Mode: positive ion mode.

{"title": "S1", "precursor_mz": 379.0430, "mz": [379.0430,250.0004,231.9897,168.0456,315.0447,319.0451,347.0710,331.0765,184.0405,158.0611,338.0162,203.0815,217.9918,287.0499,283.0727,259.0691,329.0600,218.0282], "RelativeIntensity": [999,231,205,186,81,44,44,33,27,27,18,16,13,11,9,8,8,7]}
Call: Likely formula C11H20N2O5S3 ([M+Na]+, ion C11H20N2NaO5S3+). Class: Carboxylic acids and derivatives. This ion alone may not settle the call. Energy setting: 10.
Peak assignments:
- m/z 203.0815 C11H11N2O2+
- m/z 217.9918 C5H9NNaO3S2+
- m/z 231.9897 C6H11NNaOS3+
- m/z 250.0004 C6H13NNaO2S3+
- m/z 283.0727 C10H16N2NaO4S+ loss of CH4OS2
- m/z 287.0499 C9H16N2NaO3S2+ loss of C2H4O2S
- m/z 315.0447 C10H16N2NaO4S2+ loss of CH4OS
- m/z 319.0451 C8H19N2O5S3+ loss of C3HNa
- m/z 331.0765 C11H20N2NaO4S2+ loss of OS
- m/z 338.0162 C9H17NNaO5S3+ loss of C2H3N
- m/z 347.0710 C11H20N2NaO5S2+ loss of S
- m/z 379.0430 C11H20N2NaO5S3+ precursor

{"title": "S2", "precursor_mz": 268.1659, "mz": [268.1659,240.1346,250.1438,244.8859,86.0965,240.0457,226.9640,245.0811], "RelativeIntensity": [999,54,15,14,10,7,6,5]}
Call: Ion formula probably C13H22N3O3+. This scan alone may not settle the call. Energy setting: 10.
Peak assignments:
- m/z 86.0965 C5H12N+
- m/z 240.1346 C11H18N3O3+ loss of C2H4
- m/z 268.1659 C13H22N3O3+ precursor

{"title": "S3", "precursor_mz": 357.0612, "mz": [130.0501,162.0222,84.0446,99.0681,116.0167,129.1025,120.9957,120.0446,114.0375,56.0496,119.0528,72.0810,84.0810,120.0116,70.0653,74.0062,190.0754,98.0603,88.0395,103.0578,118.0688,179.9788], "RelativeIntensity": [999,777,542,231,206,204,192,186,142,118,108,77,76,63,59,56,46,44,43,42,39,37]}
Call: Likely formula C11H20N2O5S3 ([M+H]+, ion C11H21N2O5S3+). Class: Carboxylic acids and derivatives. Energy setting: 40.
Peak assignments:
- m/z 56.0496 C3H6N+
- m/z 70.0653 C4H8N+
- m/z 72.0810 C4H10N+
- m/z 74.0062 C2H4NS+
- m/z 84.0446 C4H6NO+
- m/z 84.0810 C5H10N+
- m/z 88.0395 C3H6NO2+
- m/z 98.0603 C5H8NO+
- m/z 103.0578 C5H11S+
- m/z 114.0375 C5H8NS+
- m/z 116.0167 C4H6NOS+
- m/z 119.0528 C5H11OS+
- m/z 120.0116 C3H6NO2S+
- m/z 120.0446 C7H6NO+
- m/z 120.9957 C3H5O3S+
- m/z 129.1025 C6H13N2O+
- m/z 130.0501 C5H8NO3+
- m/z 162.0222 C5H8NO3S+

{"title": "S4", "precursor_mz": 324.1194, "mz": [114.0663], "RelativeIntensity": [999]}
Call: Ion formula probably C14H18N3O6+. Energy setting: 40.
Peak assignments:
- m/z 114.0663 C4H8N3O+

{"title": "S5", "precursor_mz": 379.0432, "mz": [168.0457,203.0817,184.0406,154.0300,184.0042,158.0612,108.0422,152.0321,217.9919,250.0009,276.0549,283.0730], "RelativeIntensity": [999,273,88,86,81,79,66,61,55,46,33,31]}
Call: Likely formula C11H20N2O5S3 ([M+Na]+, ion C11H20N2NaO5S3+). Class: Carboxylic acids and derivatives. This ion alone may not settle the call. Energy setting: 40.
Peak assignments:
- m/z 108.0422 C4H7NNaO+
- m/z 152.0321 C5H7NNaO3+
- m/z 154.0300 C5H9NNaOS+
- m/z 168.0457 C6H11NNaOS+
- m/z 203.0817 C11H11N2O2+
- m/z 217.9919 C5H9NNaO3S2+
- m/z 250.0009 C6H13NNaO2S3+

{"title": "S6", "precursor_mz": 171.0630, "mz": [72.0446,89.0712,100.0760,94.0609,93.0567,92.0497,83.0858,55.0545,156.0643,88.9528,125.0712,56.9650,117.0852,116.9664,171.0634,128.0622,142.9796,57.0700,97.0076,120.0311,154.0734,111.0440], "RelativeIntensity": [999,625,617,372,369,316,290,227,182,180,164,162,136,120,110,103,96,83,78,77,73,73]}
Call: Ion formula probably C6H12NaO4+. The call may need more than this one scan. Some main peaks are unassigned, so the spectrum may be mixed. Energy setting: 30.

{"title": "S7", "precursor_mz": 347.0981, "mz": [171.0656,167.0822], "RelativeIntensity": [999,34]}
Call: Precursor loses C6H8O6 to 171.0656. Small ions: 171.0656 C8H11O4+. Energy setting: 30.

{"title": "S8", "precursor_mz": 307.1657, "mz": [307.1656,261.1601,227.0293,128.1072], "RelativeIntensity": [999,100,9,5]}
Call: Likely formula C16H22N2O4 ([M+H]+, ion C16H23N2O4+). Energy setting: 25.
Peak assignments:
- m/z 128.1072 C7H14NO+
- m/z 261.1601 C15H21N2O2+ loss of CH2O2
- m/z 307.1656 C16H23N2O4+ precursor

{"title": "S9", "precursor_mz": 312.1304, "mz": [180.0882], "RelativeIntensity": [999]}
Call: Ion formula probably C12H18N5O5+. This scan alone may not settle the call. Energy setting: 20.
Peak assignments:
- m/z 180.0882 C7H10N5O+
Ranked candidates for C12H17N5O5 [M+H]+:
- N2,N2-Dimethylguanosine, CN(C)c1nc2c(ncn2C2OC(CO)C(O)C2O)c(=O)[nH]1, p=0.26
- OCCNc1ncnc2c1ncn2C1OC(CO)C(O)C1O, p=0.03
- something else, p=0.71

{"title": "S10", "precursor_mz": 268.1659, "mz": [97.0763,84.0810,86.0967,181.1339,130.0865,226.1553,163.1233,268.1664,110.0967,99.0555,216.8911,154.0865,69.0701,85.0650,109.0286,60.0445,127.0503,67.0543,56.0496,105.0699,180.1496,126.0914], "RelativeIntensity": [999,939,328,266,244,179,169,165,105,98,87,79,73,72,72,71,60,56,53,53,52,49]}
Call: Ion formula probably C13H22N3O3+. Class: Carboxylic acids and derivatives. Energy setting: 40.
Peak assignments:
- m/z 56.0496 C3H6N+
- m/z 60.0445 C2H6NO+
- m/z 67.0543 C5H7+
- m/z 69.0701 C5H9+
- m/z 84.0810 C5H10N+
- m/z 85.0650 C5H9O+
- m/z 86.0967 C5H12N+
- m/z 97.0763 C5H9N2+
- m/z 99.0555 C4H7N2O+
- m/z 105.0699 C8H9+
- m/z 109.0286 C6H5O2+
- m/z 110.0967 C7H12N+
- m/z 126.0914 C7H12NO+
- m/z 127.0503 C5H7N2O2+
- m/z 130.0865 C6H12NO2+
- m/z 154.0865 C8H12NO2+
- m/z 163.1233 C10H15N2+
- m/z 180.1496 C10H18N3+ loss of C3H4O3
- m/z 181.1339 C10H17N2O+ loss of C3H5NO2
- m/z 226.1553 C11H20N3O2+ loss of C2H2O
- m/z 268.1664 C13H22N3O3+ precursor

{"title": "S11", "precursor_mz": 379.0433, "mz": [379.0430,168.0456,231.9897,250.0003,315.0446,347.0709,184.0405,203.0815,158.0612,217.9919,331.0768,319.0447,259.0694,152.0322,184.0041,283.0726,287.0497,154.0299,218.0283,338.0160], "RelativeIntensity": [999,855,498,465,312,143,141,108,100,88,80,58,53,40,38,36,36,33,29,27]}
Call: Likely formula C11H20N2O5S3 ([M+Na]+, ion C11H20N2NaO5S3+). Class: Carboxylic acids and derivatives. This ion alone may not settle the call. Energy setting: 15.
Peak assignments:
- m/z 152.0322 C5H7NNaO3+
- m/z 203.0815 C11H11N2O2+
- m/z 217.9919 C5H9NNaO3S2+
- m/z 231.9897 C6H11NNaOS3+
- m/z 250.0003 C6H13NNaO2S3+
- m/z 283.0726 C10H16N2NaO4S+ loss of CH4OS2
- m/z 287.0497 C9H16N2NaO3S2+ loss of C2H4O2S
- m/z 315.0446 C10H16N2NaO4S2+ loss of CH4OS
- m/z 319.0447 C8H19N2O5S3+ loss of C3HNa
- m/z 331.0768 C11H20N2NaO4S2+ loss of OS
- m/z 347.0709 C11H20N2NaO5S2+ loss of S
- m/z 379.0430 C11H20N2NaO5S3+ precursor

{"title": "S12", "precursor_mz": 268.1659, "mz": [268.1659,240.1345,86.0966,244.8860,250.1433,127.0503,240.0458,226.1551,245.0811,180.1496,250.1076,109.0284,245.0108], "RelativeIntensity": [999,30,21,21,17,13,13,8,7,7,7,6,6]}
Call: Ion formula probably C13H22N3O3+. This scan alone may not settle the call. Energy setting: 15.
Peak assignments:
- m/z 86.0966 C5H12N+
- m/z 109.0284 C6H5O2+
- m/z 127.0503 C5H7N2O2+
- m/z 180.1496 C10H18N3+ loss of C3H4O3
- m/z 226.1551 C11H20N3O2+ loss of C2H2O
- m/z 240.1345 C11H18N3O3+ loss of C2H4
- m/z 268.1659 C13H22N3O3+ precursor

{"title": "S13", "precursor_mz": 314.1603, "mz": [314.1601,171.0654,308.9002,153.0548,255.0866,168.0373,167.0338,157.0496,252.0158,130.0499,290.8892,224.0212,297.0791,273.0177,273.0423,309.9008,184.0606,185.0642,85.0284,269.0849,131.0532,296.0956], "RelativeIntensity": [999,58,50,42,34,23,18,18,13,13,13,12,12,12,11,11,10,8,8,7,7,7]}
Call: Precursor loses C3H9N to 255.0866. Small ions: 171.0654 C8H11O4+, 157.0496 C7H9O4+, 153.0548 C8H9O3+, 130.0499 C5H8NO3+, 85.0284 C4H5O2+. Energy setting: 15.

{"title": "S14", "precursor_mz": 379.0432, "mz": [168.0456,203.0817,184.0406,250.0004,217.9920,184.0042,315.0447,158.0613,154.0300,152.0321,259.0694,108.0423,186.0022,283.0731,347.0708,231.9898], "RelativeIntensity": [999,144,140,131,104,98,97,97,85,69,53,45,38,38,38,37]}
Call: Likely formula C11H20N2O5S3 ([M+Na]+, ion C11H20N2NaO5S3+). Class: Carboxylic acids and derivatives. This ion alone may not settle the call. Energy setting: 30.
Peak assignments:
- m/z 108.0423 C4H7NNaO+
- m/z 152.0321 C5H7NNaO3+
- m/z 154.0300 C5H9NNaOS+
- m/z 203.0817 C11H11N2O2+
- m/z 217.9920 C5H9NNaO3S2+
- m/z 250.0004 C6H13NNaO2S3+
- m/z 315.0447 C10H16N2NaO4S2+ loss of CH4OS

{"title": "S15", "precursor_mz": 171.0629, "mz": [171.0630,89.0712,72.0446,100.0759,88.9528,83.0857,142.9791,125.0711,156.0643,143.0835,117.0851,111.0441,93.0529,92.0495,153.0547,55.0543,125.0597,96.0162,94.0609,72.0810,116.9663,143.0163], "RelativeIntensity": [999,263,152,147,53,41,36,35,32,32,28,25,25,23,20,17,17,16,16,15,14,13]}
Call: Ion formula probably C6H12NaO4+. The call may need more than this one scan. Energy setting: 20.

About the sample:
Organism listed for the study: Homo sapiens
Study: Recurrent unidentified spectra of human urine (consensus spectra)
